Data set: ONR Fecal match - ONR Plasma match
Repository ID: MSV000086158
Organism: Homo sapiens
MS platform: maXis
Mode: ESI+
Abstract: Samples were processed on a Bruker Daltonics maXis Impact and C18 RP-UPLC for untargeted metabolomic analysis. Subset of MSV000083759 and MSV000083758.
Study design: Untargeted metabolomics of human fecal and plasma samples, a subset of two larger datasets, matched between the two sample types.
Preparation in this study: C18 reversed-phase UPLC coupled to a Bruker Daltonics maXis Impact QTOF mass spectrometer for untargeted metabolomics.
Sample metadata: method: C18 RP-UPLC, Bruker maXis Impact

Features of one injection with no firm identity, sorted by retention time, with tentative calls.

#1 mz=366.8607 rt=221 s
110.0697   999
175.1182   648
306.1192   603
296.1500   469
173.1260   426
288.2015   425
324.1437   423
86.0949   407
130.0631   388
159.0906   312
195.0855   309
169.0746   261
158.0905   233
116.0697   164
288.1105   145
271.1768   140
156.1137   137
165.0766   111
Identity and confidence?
Small ions: 116.0697 C5H10NO2+, 86.0949 C5H12N+.

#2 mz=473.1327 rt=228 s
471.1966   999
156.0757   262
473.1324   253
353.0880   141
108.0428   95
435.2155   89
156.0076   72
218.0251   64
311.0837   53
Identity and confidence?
Ion C18H25N4O9S+, likely [M+H]+ of C18H24N4O9S; structure open.

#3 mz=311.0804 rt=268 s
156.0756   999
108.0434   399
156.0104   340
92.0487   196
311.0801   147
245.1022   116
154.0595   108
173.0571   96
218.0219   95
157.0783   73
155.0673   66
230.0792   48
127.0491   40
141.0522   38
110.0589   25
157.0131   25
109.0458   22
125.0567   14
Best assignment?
Likely Sulfadimethoxine, COc1cc(NS(=O)(=O)c2ccc(N)cc2)nc(OC)n1 (C12H14N4O4S, [M+H]+). Confidence 0.79.
Candidates for C12H14N4O4S [M+H]+, with the chance of each: 0.79 Sulfadimethoxine, COc1cc(NS(=O)(=O)c2ccc(N)cc2)nc(OC)n1; 0.09 sulphamoprine, COc1cc(OC)nc(NS(=O)(=O)c2ccc(N)cc2)n1; 0.05 Sulfadoxine, COc1ncnc(NS(=O)(=O)c2ccc(N)cc2)c1OC; 0.07 something else
Assigned peaks: 311.0801 precursor; 245.1022 C12H13N4O2+ (loss of H2O2S); 218.0219 C6H8N3O4S+ (loss of C6H7N); 156.0756 C6H10N3O2+; 156.0104 C6H6NO2S+; 154.0595 C6H8N3O2+; 127.0491 C5H7N2O2+; 108.0434 C6H6NO+; 92.0487 C6H6N+

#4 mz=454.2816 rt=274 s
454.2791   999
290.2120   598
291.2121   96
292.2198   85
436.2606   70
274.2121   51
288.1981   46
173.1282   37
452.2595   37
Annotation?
Ion C24H40NO7+, likely [M+H]+ of C24H39NO7; structure open. Confidence 0.83.
Assigned peaks: 454.2791 precursor; 291.2121 C15H31O5+; 290.2120 C18H28NO2+

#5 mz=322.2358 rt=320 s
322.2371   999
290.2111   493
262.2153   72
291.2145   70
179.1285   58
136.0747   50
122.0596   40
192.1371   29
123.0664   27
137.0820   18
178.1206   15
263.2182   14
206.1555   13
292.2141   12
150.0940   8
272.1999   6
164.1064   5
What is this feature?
Tentatively methyl 12-(5-hydroxy-6-methyl-2-pyridinyl)dodecanoate, COC(=O)CCCCCCCCCCCc1ccc(O)c(C)n1 or a related isomer (C19H31NO3, [M+H]+). Confidence 0.51.
Candidates for C19H31NO3 [M+H]+, with the chance of each: 0.27 methyl 12-(5-hydroxy-6-methyl-2-pyridinyl)dodecanoate, COC(=O)CCCCCCCCCCCc1ccc(O)c(C)n1; 0.73 something else
Assigned peaks: 322.2371 precursor; 290.2111 C18H28NO2+ (loss of CH4O); 262.2153 C17H28NO+ (loss of C2H4O2); 192.1371 C12H18NO+; 136.0747 C8H10NO+; 122.0596 C7H8NO+

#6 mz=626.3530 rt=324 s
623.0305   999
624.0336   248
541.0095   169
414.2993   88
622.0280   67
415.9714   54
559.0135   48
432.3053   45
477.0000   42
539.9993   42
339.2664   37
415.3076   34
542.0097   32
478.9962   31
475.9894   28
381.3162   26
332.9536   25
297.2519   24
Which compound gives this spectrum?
Ion formula C32H52NO11+; adduct and structure open. Much of the strong signal is not assigned to this ion.

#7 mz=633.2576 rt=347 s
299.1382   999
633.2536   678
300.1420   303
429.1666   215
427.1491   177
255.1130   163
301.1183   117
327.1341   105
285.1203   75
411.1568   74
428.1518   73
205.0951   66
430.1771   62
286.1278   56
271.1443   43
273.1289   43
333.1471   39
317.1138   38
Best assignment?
Best ion formula, uncertain: C33H37N4O9+. Confidence 0.66.
Assigned peaks: 633.2536 precursor; 411.1568 C27H23O4+; 286.1278 C13H20NO6+; 285.1203 C16H17N2O3+; 205.0951 C11H13N2O2+

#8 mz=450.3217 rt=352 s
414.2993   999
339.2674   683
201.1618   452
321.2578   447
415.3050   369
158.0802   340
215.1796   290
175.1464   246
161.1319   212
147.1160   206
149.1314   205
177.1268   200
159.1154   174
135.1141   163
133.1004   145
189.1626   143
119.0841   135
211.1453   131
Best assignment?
Likely Glycoursodeoxycholic acid, CC(CCC(=O)NCC(=O)O)C1CCC2C3C(O)CC4CC(O)CCC4(C)C3CCC12C (C26H43NO5, [M+H]+). Confidence 0.83.
Candidates for C26H43NO5 [M+H]+, with the chance of each: 0.83 Glycoursodeoxycholic acid, CC(CCC(=O)NCC(=O)O)C1CCC2C3C(O)CC4CC(O)CCC4(C)C3CCC12C; 0.03 glycodeoxycholic acid, CC(CCC(=O)NCC(=O)O)C1CCC2C3CCC4CC(O)CCC4(C)C3CC(O)C12C; 0.14 something else
Assigned peaks: 414.2993 C26H40NO3+ (loss of 2 H2O); 339.2674 C24H35O+; 215.1796 C16H23+; 211.1453 C16H19+; 201.1618 C15H21+; 189.1626 C14H21+; 177.1268 C12H17O+; 175.1464 C13H19+; 161.1319 C12H17+; 159.1154 C12H15+; 158.0802 C7H12NO3+; 149.1314 C11H17+; 147.1160 C11H15+; 133.1004 C10H13+; 119.0841 C9H11+

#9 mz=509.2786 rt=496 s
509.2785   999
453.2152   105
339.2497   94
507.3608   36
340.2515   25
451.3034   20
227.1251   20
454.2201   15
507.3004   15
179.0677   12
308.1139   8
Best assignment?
Best ion formula, uncertain: C29H43NaO4P+. This ion alone may not settle the call.

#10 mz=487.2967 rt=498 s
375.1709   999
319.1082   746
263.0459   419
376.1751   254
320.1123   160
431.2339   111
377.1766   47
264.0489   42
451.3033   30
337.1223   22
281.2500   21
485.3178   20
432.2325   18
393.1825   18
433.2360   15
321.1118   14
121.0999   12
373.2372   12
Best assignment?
[M+H]+ of C29H43O4P; best candidate, uncertain: CC(C)(C)c1cc2c(c(C(C)(C)C)c1)OP(=O)(O)Oc1c(cc(C(C)(C)C)cc1C(C)(C)C)C2. Confidence 0.58.
Candidates for C29H43O4P [M+H]+, with the chance of each: 0.58 CC(C)(C)c1cc2c(c(C(C)(C)C)c1)OP(=O)(O)Oc1c(cc(C(C)(C)C)cc1C(C)(C)C)C2; 0.42 something else
Assigned peaks: 431.2339 C25H36O4P+ (loss of C4H8); 375.1709 C21H28O4P+; 319.1082 C17H20O4P+

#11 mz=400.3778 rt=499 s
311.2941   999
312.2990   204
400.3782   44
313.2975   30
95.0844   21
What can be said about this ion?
Tentatively 2-hydroxyethyl-dimethyl-(2-octadecanoyloxyethyl)azanium, CCCCCCCCCCCCCCCCCC(=O)OCC[N+](C)(C)CCO or a related isomer (C24H50NO3, [M]+). Confidence 0.59.
Candidates for C24H50NO3 [M]+, with the chance of each: 0.59 2-hydroxyethyl-dimethyl-(2-octadecanoyloxyethyl)azanium, CCCCCCCCCCCCCCCCCC(=O)OCC[N+](C)(C)CCO; 0.41 something else
Assigned peaks: 400.3782 precursor; 311.2941 C20H39O2+ (loss of C4H11NO)

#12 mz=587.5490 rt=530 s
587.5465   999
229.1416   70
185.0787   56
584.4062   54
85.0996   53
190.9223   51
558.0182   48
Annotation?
Best ion formula, uncertain: C36H72N2NaO2+. This ion alone may not settle the call.

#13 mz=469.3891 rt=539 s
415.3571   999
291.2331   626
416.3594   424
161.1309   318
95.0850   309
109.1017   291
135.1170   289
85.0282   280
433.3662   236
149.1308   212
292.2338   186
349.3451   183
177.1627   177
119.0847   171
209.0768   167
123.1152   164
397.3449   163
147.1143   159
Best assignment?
Best ion formula, uncertain: C28H53O5+. A better scan would help confirm this. Confidence 0.67.
Assigned peaks: 433.3662 C28H49O3+ (loss of 2 H2O); 415.3571 C28H47O2+ (loss of 3 H2O); 397.3449 C28H45O+ (loss of H8O4); 349.3451 C24H45O+; 177.1627 C13H21+; 161.1309 C12H17+; 149.1308 C11H17+; 147.1143 C11H15+; 135.1170 C10H15+; 123.1152 C9H15+; 119.0847 C9H11+; 109.1017 C8H13+; 95.0850 C7H11+; 85.0282 C4H5O2+

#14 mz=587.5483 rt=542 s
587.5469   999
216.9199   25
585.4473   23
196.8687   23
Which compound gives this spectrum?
Ion formula C36H72N2NaO2+; adduct and structure open. This ion alone may not settle the call.

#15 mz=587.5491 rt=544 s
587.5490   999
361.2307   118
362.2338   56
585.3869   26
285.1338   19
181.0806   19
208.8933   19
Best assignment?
Ion formula C36H72N2NaO2+; adduct and structure open. This ion alone may not settle the call.

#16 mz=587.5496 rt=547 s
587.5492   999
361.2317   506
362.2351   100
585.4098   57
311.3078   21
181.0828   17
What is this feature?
Ion formula C36H72N2NaO2+; adduct and structure open. This ion alone may not settle the call.

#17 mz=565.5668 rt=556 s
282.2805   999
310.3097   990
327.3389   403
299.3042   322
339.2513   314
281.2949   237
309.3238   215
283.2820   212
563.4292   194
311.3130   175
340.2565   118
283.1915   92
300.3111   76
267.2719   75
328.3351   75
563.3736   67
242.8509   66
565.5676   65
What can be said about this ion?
Ion C36H73N2O2+, likely [M+H]+ of C36H72N2O2; structure open.

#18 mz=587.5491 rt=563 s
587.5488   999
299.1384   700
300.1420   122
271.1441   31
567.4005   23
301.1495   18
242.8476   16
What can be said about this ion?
Ion formula C36H72N2NaO2+; adduct and structure open. This ion alone may not settle the call.

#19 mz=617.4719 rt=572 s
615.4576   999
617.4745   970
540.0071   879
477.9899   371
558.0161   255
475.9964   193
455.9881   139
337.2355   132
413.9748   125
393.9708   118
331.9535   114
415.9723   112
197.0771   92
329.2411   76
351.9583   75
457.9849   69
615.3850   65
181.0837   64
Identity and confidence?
Best ion formula, uncertain: C36H66NaO6+. A better scan would help confirm this.

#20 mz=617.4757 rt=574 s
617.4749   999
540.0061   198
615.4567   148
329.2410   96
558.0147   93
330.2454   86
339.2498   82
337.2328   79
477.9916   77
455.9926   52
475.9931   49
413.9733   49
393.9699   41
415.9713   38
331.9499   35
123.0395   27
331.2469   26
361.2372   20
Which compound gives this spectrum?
Best ion formula, uncertain: C36H66NaO6+. A better scan would help confirm this.

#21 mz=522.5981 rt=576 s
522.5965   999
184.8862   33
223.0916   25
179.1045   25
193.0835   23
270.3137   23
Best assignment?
Ion formula C36H76N+; adduct and structure open. A better scan would help confirm this.

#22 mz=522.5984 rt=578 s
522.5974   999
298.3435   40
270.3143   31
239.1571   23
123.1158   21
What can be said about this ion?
Best ion formula, uncertain: C36H76N+. Confidence 0.89.
Assigned peaks: 522.5974 precursor; 298.3435 C20H44N+; 270.3143 C18H40N+

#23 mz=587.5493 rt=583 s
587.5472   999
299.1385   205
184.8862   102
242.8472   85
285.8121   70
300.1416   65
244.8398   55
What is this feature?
Ion formula C36H72N2NaO2+; adduct and structure open. This ion alone may not settle the call.

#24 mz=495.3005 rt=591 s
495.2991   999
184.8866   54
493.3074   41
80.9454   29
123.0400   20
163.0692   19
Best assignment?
Ion formula C29H45NaO3P+; adduct and structure open. This ion alone may not settle the call.

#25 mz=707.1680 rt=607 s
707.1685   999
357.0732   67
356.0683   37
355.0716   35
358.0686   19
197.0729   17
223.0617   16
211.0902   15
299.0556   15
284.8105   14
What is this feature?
Likely siloxane background ion. A better scan would help confirm this. Confidence 0.93.
